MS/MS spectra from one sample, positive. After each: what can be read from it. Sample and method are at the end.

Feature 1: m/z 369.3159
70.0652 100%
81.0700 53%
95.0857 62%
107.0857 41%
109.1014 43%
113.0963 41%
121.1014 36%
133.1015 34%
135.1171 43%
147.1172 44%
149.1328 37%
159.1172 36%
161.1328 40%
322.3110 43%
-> By mass alone: 161.1328 C12H17+, 159.1172 C12H15+, 149.1328 C11H17+, 147.1172 C11H15+, 135.1171 C10H15+, 133.1015 C10H13+, 121.1014 C9H13+, 113.0963 C7H13O+, 109.1014 C8H13+, 107.0857 C8H11+, 95.0857 C7H11+, 81.0700 C6H9+, 70.0652 C4H8N+. Possible markers: 70.0652 (proline immonium). Retention 9.5 min.

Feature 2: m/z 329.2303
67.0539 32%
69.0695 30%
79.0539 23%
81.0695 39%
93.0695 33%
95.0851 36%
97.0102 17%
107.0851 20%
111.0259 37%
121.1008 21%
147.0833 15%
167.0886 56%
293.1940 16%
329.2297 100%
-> Composition C16H34NaO5+; not identified further. Another ion of the same compound would help confirm this. Retention 9.3 min.
Peak formulas, by exact mass: 67.0539 = C5H7+; 69.0695 = C5H9+; 79.0539 = C6H7+; 81.0695 = C6H9+; 93.0695 = C7H9+; 95.0851 = C7H11+; 107.0851 = C8H11+; 121.1008 = C9H13+; 329.2297 = C16H34NaO5+ (precursor)

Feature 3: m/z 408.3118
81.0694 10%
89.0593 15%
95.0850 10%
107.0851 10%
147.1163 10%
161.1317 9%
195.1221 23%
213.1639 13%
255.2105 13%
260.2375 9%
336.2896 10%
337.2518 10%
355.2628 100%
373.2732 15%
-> Tentatively 7alpha-hydroxy-3-oxo-5beta-cholan-24-oate, CC(CCC(=O)O)C1CCC2C3C(O)CC4CC(=O)CCC4(C)C3CCC12C or a related isomer (C24H38O4, [M+NH4]+). Retention 9.3 min.
Peak formulas, by exact mass: 81.0694 = C6H9+; 95.0850 = C7H11+; 107.0851 = C8H11+; 147.1163 = C11H15+; 161.1317 = C12H17+; 213.1639 = C16H21+; 260.2375 = C18H30N+; 336.2896 = C21H38NO2+ (C3H4O2 lost); 337.2518 = C24H33O+ (H9NO3 lost); 355.2628 = C24H35O2+ (2 H2O + NH3 lost); 373.2732 = C24H37O3+ (H2O + NH3 lost)
Chance of each structure for C24H38O4 [M+NH4]+: Apocholic acid, CC(CCC(=O)O)C1CCC2=C3CCC4CC(O)CCC4(C)C3CC(O)C21C, p=30%; 7alpha-hydroxy-3-oxo-5beta-cholan-24-oate, CC(CCC(=O)O)C1CCC2C3C(O)CC4CC(=O)CCC4(C)C3CCC12C, p=12%; something else, p=58%

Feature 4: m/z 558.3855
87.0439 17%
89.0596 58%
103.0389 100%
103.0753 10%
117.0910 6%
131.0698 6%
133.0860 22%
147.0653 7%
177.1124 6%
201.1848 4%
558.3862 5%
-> Tentatively CCCCCCCCOCCOCCOCCOCCOCCOCCOCCOCCOCC(=O)O (C26H52O11, [M+NH4]+). Retention 9.4 min.
Peak formulas, by exact mass: 87.0439 = C4H7O2+; 89.0596 = C4H9O2+; 103.0389 = C4H7O3+; 103.0753 = C5H11O2+; 117.0910 = C6H13O2+; 131.0698 = C6H11O3+; 133.0860 = C6H13O3+; 147.0653 = C6H11O4+; 177.1124 = C8H17O4+; 201.1848 = C12H25O2+; 558.3862 = C26H56NO11+ (precursor)
Chance of each structure for C26H52O11 [M+NH4]+: CCCCCCCCOCCOCCOCCOCCOCCOCCOCCOCCOCC(=O)O, p=52%; something else, p=48%

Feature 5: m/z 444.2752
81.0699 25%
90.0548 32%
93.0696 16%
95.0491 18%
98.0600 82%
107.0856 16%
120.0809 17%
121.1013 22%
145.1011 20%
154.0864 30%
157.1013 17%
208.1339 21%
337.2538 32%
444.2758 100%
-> Tentatively CC(=O)OC(C)C=CC(=O)NC1CC(C)C(CC=C(C)C=CC2CC3(CCO2)CO3)OC1C or a related isomer (C26H39NO6, [M+H-H2O]+). Retention 9.3 min.
Peak formulas, by exact mass: 81.0699 = C6H9+; 90.0548 = C3H8NO2+; 93.0696 = C7H9+; 95.0491 = C6H7O+; 98.0600 = C5H8NO+; 107.0856 = C8H11+; 120.0809 = C8H10N+; 121.1013 = C9H13+; 145.1011 = C11H13+; 154.0864 = C8H12NO2+; 157.1013 = C12H13+; 208.1339 = C12H18NO2+; 337.2538 = C24H33O+; 444.2758 = C26H38NO5+ (precursor)
Chance of each structure: CC(=O)OC(C)C=CC(=O)NC1CC(C)C(CC=C(C)C=CC2CC3(CCO2)CO3)OC1C as [M+H-H2O]+, p=35%; CC(=O)OC(C)C=CC(=O)NC1CC(C)C(CC=C(C)CCC2OCCC3(CO3)C2O)OC1C as [M+H-2H2O]+, p=4%; something else, p=61%

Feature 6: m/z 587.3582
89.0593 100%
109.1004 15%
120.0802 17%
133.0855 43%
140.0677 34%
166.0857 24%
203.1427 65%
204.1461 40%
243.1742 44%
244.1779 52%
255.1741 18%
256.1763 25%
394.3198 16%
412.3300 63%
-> By mass alone: 120.0802 C8H10N+, 89.0593 C4H9O2+. Possible markers: 120.0802 (phenylalanine immonium), 89.0593 (polyethylene glycol unit). Retention 9.4 min.

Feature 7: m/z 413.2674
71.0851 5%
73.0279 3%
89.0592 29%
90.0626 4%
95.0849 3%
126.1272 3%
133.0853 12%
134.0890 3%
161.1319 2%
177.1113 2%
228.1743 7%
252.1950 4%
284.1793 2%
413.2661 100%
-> Tentative composition C24H38NaO4+. Retention 9.3 min.
Peak formulas, by exact mass: 71.0851 = C5H11+; 73.0279 = C3H5O2+; 95.0849 = C7H11+; 161.1319 = C12H17+; 413.2661 = C24H38NaO4+ (precursor)
Chance of each structure for C24H38O4 [M+Na]+: 3a,7k-chenodeoxy-cholic-acid, CC(CCC(=O)O)C1CCC2C3C(=O)CC4CC(O)CCC4(C)C3CCC12C, p=10%; something else, p=90%

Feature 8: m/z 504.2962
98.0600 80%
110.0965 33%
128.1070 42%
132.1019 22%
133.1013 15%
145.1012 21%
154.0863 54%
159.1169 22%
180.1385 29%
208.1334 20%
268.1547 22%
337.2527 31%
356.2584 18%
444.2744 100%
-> Likely formula C28H41NO7 ([M+H]+, ion C28H42NO7+). Retention 9.3 min.
Peak formulas, by exact mass: 98.0600 = C5H8NO+; 110.0965 = C7H12N+; 128.1070 = C7H14NO+; 132.1019 = C6H14NO2+; 133.1013 = C10H13+; 145.1012 = C11H13+; 154.0863 = C8H12NO2+; 159.1169 = C12H15+; 180.1385 = C11H18NO+; 208.1334 = C12H18NO2+; 268.1547 = C14H22NO4+; 337.2527 = C24H33O+; 356.2584 = C23H34NO2+; 444.2744 = C26H38NO5+ (C2H4O2 lost)
Chance of each structure: CC(=O)OC(C)C=CC(=O)NC1CC(C)C(CC=C(C)C=CC2OC3(CC3)CC3(CO3)C2O)OC1C as [M+H]+, p=18%; Spliceostatin B, C=C1CC(C=CC(C)=CCC2OC(C)C(NC(=O)C=CC(C)OC(C)=O)CC2C)OC(CC(=O)O)C1 as [M+H]+, p=9%; COC1(C)CC2(CO2)C(O)C(C=CC(C)=CCC2OC(C)C(NC(=O)C=CC(C)OC(C)=O)CC2C)O1 as [M+H-H2O]+, p=3%; something else, p=70%

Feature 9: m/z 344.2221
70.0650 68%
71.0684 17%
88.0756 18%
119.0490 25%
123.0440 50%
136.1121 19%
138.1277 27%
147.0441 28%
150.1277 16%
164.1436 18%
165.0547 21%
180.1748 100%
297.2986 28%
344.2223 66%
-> Likely formula C21H29NO3 ([M+H]+, ion C21H30NO3+). Class: Carboxylic acids and derivatives. Retention 9.4 min.
Peak formulas, by exact mass: 70.0650 = C4H8N+; 88.0756 = C4H10NO+; 119.0490 = C8H7O+; 123.0440 = C7H7O2+; 136.1121 = C9H14N+; 138.1277 = C9H16N+; 147.0441 = C9H7O2+; 150.1277 = C10H16N+; 164.1436 = C11H18N+; 165.0547 = C9H9O3+; 180.1748 = C12H22N+; 344.2223 = C21H30NO3+ (precursor)

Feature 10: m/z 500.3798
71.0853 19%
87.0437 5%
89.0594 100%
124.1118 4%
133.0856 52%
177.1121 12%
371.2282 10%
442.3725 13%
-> Tentatively CCCCCCCCOCCOCCOCCOCCOCCOCCOCCOCCO (C24H50O9, [M+NH4]+). Class: Organooxygen compounds. Retention 9.3 min.
Peak formulas, by exact mass: 71.0853 = C5H11+; 87.0437 = C4H7O2+; 89.0594 = C4H9O2+; 133.0856 = C6H13O3+; 177.1121 = C8H17O4+; 371.2282 = C16H35O9+
Chance of each structure for C24H50O9 [M+NH4]+: CCCCCCCCOCCOCCOCCOCCOCCOCCOCCOCCO, p=64%; something else, p=36%

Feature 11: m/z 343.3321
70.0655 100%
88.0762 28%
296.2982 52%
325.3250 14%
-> Likely formula C20H42N2O2 ([M+H]+, ion C20H43N2O2+). Retention 9.4 min.
Peak formulas, by exact mass: 70.0655 = C4H8N+; 88.0762 = C4H10NO+

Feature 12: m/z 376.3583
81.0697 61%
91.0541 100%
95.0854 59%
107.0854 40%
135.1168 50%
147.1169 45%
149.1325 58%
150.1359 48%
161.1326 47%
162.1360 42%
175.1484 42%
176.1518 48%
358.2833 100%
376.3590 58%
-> Composition C25H46NO+; not identified further. This scan alone may not settle the call. Retention 9.4 min.
Peak formulas, by exact mass: 81.0697 = C6H9+; 91.0541 = C7H7+; 95.0854 = C7H11+; 107.0854 = C8H11+; 135.1168 = C10H15+; 147.1169 = C11H15+; 149.1325 = C11H17+; 161.1326 = C12H17+; 175.1484 = C13H19+; 376.3590 = C25H46NO+ (precursor)

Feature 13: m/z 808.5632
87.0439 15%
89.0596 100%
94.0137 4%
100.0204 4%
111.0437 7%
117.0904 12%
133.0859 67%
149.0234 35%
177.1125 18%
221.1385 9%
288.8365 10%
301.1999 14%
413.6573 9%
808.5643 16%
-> Tentative composition C38H82NO16+. Class: Organooxygen compounds. Retention 9.4 min.
Peak formulas, by exact mass: 87.0439 = C4H7O2+; 89.0596 = C4H9O2+; 111.0437 = C6H7O2+; 117.0904 = C6H13O2+; 133.0859 = C6H13O3+; 149.0234 = C8H5O3+; 177.1125 = C8H17O4+; 221.1385 = C10H21O5+; 301.1999 = C16H29O5+; 808.5643 = C38H82NO16+ (precursor)
Chance of each structure for C38H78O16 [M+NH4]+: OCCOCCOCCOCCOCCOCCOCCOCCCCCCCCCCOCCOCCOCCOCCOCCOCCOCCO (in silico), p=12%; CCCCCCCCOCCOCCOCCOCCOCCOCCOCCOCCOCCOCCOCCOCCOCCOCCOCCO, p=11%; something else, p=77%

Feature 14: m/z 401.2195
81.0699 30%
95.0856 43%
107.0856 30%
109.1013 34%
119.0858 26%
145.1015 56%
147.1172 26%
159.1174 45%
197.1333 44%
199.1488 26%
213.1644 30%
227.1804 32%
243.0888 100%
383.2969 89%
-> By mass alone: 159.1174 C12H15+, 147.1172 C11H15+, 145.1015 C11H13+, 119.0858 C9H11+, 109.1013 C8H13+, 107.0856 C8H11+, 95.0856 C7H11+, 81.0699 C6H9+. Retention 9.4 min.

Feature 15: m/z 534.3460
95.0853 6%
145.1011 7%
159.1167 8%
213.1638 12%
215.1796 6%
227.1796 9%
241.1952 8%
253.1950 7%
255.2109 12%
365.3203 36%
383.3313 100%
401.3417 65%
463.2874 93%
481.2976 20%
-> Likely formula C27H48O7S ([M+NH4]+, ion C27H52NO7S+). Retention 9.2 min.

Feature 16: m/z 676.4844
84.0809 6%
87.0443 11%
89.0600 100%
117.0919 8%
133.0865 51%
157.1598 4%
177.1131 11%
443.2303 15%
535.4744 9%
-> Tentatively CCCCCCCCOCCOCCOCCOCCOCCOCCOCCOCCOCCOCCOCCOCCO (C32H66O13, [M+NH4]+). Class: Organooxygen compounds. Retention 9.4 min.
Peak formulas, by exact mass: 87.0443 = C4H7O2+; 89.0600 = C4H9O2+; 117.0919 = C6H13O2+; 133.0865 = C6H13O3+; 177.1131 = C8H17O4+
Chance of each structure for C32H66O13 [M+NH4]+: CCCCCCCCOCCOCCOCCOCCOCCOCCOCCOCCOCCOCCOCCOCCO, p=68%; something else, p=32%

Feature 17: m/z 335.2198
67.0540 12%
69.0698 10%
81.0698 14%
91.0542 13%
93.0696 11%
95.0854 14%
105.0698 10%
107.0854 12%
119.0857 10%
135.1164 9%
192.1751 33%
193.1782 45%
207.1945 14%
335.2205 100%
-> Composition C18H32NaO4+; not identified further. Another ion of the same compound would help confirm this. Retention 9.3 min.
Peak formulas, by exact mass: 67.0540 = C5H7+; 69.0698 = C5H9+; 81.0698 = C6H9+; 91.0542 = C7H7+; 93.0696 = C7H9+; 95.0854 = C7H11+; 105.0698 = C8H9+; 107.0854 = C8H11+; 119.0857 = C9H11+; 135.1164 = C10H15+; 335.2205 = C18H32NaO4+ (precursor)

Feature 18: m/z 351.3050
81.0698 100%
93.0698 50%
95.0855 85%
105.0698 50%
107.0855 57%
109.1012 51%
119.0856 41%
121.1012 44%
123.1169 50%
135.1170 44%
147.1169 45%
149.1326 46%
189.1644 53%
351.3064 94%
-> By mass alone: 149.1326 C11H17+, 147.1169 C11H15+, 135.1170 C10H15+, 123.1169 C9H15+, 121.1012 C9H13+, 119.0856 C9H11+, 109.1012 C8H13+, 107.0855 C8H11+, 105.0698 C8H9+, 95.0855 C7H11+, 93.0698 C7H9+, 81.0698 C6H9+. Retention 9.5 min.

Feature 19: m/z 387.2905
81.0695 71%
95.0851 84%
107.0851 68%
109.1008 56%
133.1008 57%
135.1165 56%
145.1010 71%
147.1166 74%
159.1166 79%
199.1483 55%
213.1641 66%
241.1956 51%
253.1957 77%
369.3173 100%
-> Composition C25H39O3+; not identified further. Class: Steroids and steroid derivatives. Retention 9.5 min.
Peak formulas, by exact mass: 81.0695 = C6H9+; 95.0851 = C7H11+; 107.0851 = C8H11+; 109.1008 = C8H13+; 133.1008 = C10H13+; 135.1165 = C10H15+; 145.1010 = C11H13+; 147.1166 = C11H15+; 159.1166 = C12H15+; 199.1483 = C15H19+; 213.1641 = C16H21+; 241.1956 = C18H25+; 253.1957 = C19H25+

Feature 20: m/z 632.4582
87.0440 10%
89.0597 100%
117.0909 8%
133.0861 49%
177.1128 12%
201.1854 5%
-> Tentatively CCCCCCCCOCCOCCOCCOCCOCCOCCOCCOCCOCCOCCOCCO (C30H62O12, [M+NH4]+). Retention 9.4 min.
Peak formulas, by exact mass: 87.0440 = C4H7O2+; 89.0597 = C4H9O2+; 117.0909 = C6H13O2+; 133.0861 = C6H13O3+; 177.1128 = C8H17O4+; 201.1854 = C12H25O2+
Chance of each structure for C30H62O12 [M+NH4]+: CCCCCCCCOCCOCCOCCOCCOCCOCCOCCOCCOCCOCCOCCO, p=61%; something else, p=39%

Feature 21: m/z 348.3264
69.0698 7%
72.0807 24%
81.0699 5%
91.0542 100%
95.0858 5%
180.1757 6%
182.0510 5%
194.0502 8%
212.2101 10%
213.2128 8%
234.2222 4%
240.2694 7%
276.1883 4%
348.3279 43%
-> Likely formula C23H42NO ([M]+, ion C23H42NO+). Class: Benzene and substituted derivatives. Retention 9.2 min.
Peak formulas, by exact mass: 69.0698 = C5H9+; 72.0807 = C4H10N+; 81.0699 = C6H9+; 91.0542 = C7H7+; 95.0858 = C7H11+; 180.1757 = C12H22N+; 234.2222 = C16H28N+; 240.2694 = C16H34N+; 348.3279 = C23H42NO+ (precursor)

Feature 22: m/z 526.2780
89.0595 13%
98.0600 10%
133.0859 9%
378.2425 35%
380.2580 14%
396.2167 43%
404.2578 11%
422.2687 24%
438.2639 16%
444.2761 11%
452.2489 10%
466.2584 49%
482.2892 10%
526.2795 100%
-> Tentatively Spliceostatin B, C=C1CC(C=CC(C)=CCC2OC(C)C(NC(=O)C=CC(C)OC(C)=O)CC2C)OC(CC(=O)O)C1 or a related isomer (C28H41NO7, [M+Na]+). Retention 9.3 min.
Peak formulas, by exact mass: 98.0600 = C5H8NO+; 378.2425 = C25H32NO2+; 380.2580 = C25H34NO2+; 396.2167 = C24H30NO4+; 422.2687 = C27H36NO3+; 438.2639 = C27H36NO4+ (CH5NaO3 lost); 444.2761 = C26H38NO5+ (C2H3NaO2 lost); 482.2892 = C27H41NNaO5+ (CO2 lost); 526.2795 = C28H41NNaO7+ (precursor)
Chance of each structure for C28H41NO7 [M+Na]+: Spliceostatin B, C=C1CC(C=CC(C)=CCC2OC(C)C(NC(=O)C=CC(C)OC(C)=O)CC2C)OC(CC(=O)O)C1, p=12%; CC(=O)OC(C)C=CC(=O)NC1CC(C)C(CC=C(C)C=CC2OC3(CC3)CC3(CO3)C2O)OC1C, p=6%; CC(=O)OC(C)C=CC(=O)NC1CC(C)C(CC=C(C)C=CC2CC3(CO3)CC(CC=O)O2)OC1C, p=4%; something else, p=78%

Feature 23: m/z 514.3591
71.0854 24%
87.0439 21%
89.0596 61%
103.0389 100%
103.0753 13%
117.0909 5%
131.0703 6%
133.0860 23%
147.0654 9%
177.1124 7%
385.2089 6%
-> Tentatively CCCCCCCCOCCOCCOCCOCCOCCOCCOCCOCC(=O)O (C24H48O10, [M+NH4]+). Class: Carboxylic acids and derivatives. Retention 9.4 min.
Peak formulas, by exact mass: 71.0854 = C5H11+; 87.0439 = C4H7O2+; 89.0596 = C4H9O2+; 103.0389 = C4H7O3+; 103.0753 = C5H11O2+; 117.0909 = C6H13O2+; 131.0703 = C6H11O3+; 133.0860 = C6H13O3+; 147.0654 = C6H11O4+; 177.1124 = C8H17O4+
Chance of each structure for C24H48O10 [M+NH4]+: CCCCCCCCOCCOCCOCCOCCOCCOCCOCCOCC(=O)O, p=52%; something else, p=48%

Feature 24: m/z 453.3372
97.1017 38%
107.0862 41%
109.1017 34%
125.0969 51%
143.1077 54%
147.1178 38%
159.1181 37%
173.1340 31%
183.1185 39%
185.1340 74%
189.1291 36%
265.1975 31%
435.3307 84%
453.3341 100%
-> Composition C30H45O3+; not identified further. Retention 9.4 min.

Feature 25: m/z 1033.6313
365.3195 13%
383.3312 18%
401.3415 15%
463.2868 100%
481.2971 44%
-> Likely formula C27H48O7S ([2M+H]+, ion C54H97O14S2+). Another ion of the same compound would help confirm this. Retention 9.2 min.
Peak formulas, by exact mass: 365.3195 = C27H41+; 383.3312 = C27H43O+; 401.3415 = C27H45O2+; 463.2868 = C27H43O4S+

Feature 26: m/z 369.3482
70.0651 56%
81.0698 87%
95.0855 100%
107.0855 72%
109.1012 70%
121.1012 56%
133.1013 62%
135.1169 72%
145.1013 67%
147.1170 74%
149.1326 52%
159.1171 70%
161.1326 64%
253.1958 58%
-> Likely formula C22H44N2O2 ([M+H]+, ion C22H45N2O2+). This scan alone may not settle the call. Retention 9.5 min.
Peak formulas, by exact mass: 70.0651 = C4H8N+; 81.0698 = C6H9+; 95.0855 = C7H11+; 107.0855 = C8H11+; 109.1012 = C8H13+; 121.1012 = C9H13+; 133.1013 = C10H13+; 135.1169 = C10H15+; 145.1013 = C11H13+; 147.1170 = C11H15+; 149.1326 = C11H17+; 159.1171 = C12H15+; 161.1326 = C12H17+

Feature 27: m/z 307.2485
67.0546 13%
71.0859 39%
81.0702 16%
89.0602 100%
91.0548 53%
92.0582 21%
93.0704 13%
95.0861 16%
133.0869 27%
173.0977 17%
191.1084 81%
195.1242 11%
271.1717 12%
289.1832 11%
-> Tentatively CCCCCCCCOCCOCCOCCOCCO (C16H34O5, [M+H]+). This scan alone may not settle the call. Retention 9.3 min.
Peak formulas, by exact mass: 67.0546 = C5H7+; 71.0859 = C5H11+; 81.0702 = C6H9+; 89.0602 = C4H9O2+; 91.0548 = C7H7+; 93.0704 = C7H9+; 95.0861 = C7H11+; 133.0869 = C6H13O3+
Chance of each structure for C16H34O5 [M+H]+: CCCCCCCCOCCOCCOCCOCCO, p=63%; something else, p=37%

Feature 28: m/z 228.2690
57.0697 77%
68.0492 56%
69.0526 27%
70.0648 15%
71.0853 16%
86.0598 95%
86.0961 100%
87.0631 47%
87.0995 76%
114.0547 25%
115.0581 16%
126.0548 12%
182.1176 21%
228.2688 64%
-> Composition C15H34N+; not identified further. Retention 9.3 min.

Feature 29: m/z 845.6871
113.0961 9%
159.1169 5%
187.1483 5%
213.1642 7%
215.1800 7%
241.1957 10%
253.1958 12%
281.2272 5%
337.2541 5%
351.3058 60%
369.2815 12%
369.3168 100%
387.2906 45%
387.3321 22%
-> Likely formula C26H46O4 ([2M+H]+, ion C52H93O8+). Class: Steroids and steroid derivatives. Another ion of the same compound would help confirm this. Retention 9.5 min.
Peak formulas, by exact mass: 113.0961 = C7H13O+; 159.1169 = C12H15+; 187.1483 = C14H19+; 213.1642 = C16H21+; 215.1800 = C16H23+; 241.1957 = C18H25+; 253.1958 = C19H25+; 281.2272 = C21H29+; 337.2541 = C24H33O+; 351.3058 = C26H39+; 369.3168 = C26H41O+; 387.2906 = C25H39O3+

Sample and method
Species: Burkholderia
MS platform: Orbitrap ID-X
Method: Orbitrap ID-X LC-MS/MS
Medium: 2S4G
Extract: butanol
Data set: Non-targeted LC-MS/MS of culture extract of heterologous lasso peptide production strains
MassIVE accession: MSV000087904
